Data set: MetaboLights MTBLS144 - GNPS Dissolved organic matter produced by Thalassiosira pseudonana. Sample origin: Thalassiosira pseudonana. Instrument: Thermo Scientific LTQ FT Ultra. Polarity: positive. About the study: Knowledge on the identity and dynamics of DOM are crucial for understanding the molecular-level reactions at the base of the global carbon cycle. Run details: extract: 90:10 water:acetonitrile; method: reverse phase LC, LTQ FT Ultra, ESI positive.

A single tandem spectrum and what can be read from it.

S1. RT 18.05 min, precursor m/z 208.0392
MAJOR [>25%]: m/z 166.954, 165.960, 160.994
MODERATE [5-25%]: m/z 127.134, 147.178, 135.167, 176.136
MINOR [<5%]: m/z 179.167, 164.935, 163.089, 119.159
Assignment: Likely inorganic or metal-containing ion. This scan alone may not settle the call. Confidence 0.78.
